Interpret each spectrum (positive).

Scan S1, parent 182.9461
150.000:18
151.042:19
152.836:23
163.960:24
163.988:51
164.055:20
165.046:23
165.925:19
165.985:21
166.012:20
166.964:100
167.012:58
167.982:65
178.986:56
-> Reads as inorganic or metal-containing ion. tR 0.8 min.

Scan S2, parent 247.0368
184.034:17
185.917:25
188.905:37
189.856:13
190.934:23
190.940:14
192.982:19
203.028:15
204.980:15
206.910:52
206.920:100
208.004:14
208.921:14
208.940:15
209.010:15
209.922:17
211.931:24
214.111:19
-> Reads as inorganic or metal-containing ion. tR 0.9 min.

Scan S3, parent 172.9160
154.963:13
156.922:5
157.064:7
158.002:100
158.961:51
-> Reads as inorganic or metal-containing ion. tR 0.8 min.

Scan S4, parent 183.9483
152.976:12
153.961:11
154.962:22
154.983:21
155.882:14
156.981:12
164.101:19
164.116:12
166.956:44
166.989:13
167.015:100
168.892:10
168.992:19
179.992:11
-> Reads as inorganic or metal-containing ion. This scan alone may not settle the call. tR 0.2 min.

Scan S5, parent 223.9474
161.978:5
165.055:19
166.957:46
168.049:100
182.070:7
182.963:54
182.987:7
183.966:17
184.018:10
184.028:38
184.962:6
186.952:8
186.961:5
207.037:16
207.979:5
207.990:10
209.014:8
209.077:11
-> Reads as inorganic or metal-containing ion. This scan alone may not settle the call. tR 0.4 min.

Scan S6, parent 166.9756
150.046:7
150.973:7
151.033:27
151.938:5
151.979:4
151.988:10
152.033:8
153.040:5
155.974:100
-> Reads as inorganic or metal-containing ion. This scan alone may not settle the call. tR 0.1 min.

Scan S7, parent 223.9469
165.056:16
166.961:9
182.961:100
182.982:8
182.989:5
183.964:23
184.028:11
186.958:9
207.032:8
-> Reads as inorganic or metal-containing ion. tR 1.3 min.

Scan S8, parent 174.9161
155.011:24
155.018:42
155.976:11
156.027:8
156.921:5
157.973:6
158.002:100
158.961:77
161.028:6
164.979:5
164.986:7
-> Reads as inorganic or metal-containing ion. This scan alone may not settle the call. tR 0.6 min.

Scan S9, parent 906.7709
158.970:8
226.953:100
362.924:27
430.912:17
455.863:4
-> Probably not a sample metabolite as such: salt cluster ion, C12H11O22ClF3Na10K2+. tR 0.5 min.

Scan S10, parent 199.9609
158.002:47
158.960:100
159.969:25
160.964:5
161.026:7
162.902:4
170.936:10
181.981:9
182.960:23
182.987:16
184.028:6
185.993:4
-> Reads as inorganic or metal-containing ion. tR 1.8 min.

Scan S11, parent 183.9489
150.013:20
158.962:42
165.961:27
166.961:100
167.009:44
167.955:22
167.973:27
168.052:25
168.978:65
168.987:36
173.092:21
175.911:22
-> Reads as inorganic or metal-containing ion. tR 1.2 min.

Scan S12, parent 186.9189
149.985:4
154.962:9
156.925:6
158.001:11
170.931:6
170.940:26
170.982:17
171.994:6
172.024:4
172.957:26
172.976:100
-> Reads as inorganic or metal-containing ion. tR 0.2 min.

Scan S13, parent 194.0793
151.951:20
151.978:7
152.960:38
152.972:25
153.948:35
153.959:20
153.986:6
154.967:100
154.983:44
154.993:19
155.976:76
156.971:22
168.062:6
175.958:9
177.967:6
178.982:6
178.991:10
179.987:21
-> Reads as inorganic or metal-containing ion. This scan alone may not settle the call. tR 1.7 min.

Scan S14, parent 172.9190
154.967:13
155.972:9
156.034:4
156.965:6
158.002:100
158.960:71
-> Reads as inorganic or metal-containing ion. This scan alone may not settle the call. tR 0.3 min.

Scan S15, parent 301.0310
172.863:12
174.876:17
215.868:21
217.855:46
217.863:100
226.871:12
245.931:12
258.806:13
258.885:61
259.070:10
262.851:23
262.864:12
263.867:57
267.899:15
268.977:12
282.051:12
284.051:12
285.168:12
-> Reads as inorganic or metal-containing ion. tR 1.8 min.

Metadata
Organism or sample type: Zostera marina
Sample metadata: material: leaf; method: UPLC-QTOF DDA MS/MS, 1 uL injection; extract: leaf surface, isopropanol dipping
Study: Zostera 171106 CDWpeak 150-1200mz
